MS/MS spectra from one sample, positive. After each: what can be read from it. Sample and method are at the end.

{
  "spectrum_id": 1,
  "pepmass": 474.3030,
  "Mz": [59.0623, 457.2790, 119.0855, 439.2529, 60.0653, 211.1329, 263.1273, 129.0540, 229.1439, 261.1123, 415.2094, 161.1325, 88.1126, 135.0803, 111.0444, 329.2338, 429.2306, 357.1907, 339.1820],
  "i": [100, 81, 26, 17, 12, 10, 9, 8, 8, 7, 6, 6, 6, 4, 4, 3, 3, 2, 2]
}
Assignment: Precursor loses NH3 to 457.2790. By mass alone: 161.1325 C12H17+, 119.0855 C9H11+, 88.1126 C5H14N+. No confident formula. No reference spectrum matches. Retention 0.9 min.

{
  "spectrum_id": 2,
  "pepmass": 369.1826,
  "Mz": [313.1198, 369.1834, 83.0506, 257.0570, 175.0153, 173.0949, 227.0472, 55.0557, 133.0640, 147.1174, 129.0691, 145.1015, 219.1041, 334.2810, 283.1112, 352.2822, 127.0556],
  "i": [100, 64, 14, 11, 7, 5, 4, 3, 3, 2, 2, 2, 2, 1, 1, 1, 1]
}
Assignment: Tentative composition C21H25N2O4+. Confidence 0.73. Retention 0.9 min.
Peak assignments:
  173.0949 C12H13O+ (C9H12N2O3 lost)
  257.0570 C13H9N2O4+ (C8H16 lost)
  313.1198 C17H17N2O4+ (C4H8 lost)
  369.1834 C21H25N2O4+ (precursor)

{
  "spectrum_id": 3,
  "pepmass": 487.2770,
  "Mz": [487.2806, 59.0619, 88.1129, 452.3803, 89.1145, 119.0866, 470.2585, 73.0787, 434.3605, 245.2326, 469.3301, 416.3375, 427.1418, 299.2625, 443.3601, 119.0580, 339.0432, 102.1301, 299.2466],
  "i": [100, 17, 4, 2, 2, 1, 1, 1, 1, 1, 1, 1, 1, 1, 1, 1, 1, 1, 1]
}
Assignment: By mass alone: 119.0866 C9H11+, 88.1129 C5H14N+. No confident formula. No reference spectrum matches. Retention 0.9 min.

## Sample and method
Organism: Homo sapiens
Material: plasma
Clinical group: Coats disease
Title: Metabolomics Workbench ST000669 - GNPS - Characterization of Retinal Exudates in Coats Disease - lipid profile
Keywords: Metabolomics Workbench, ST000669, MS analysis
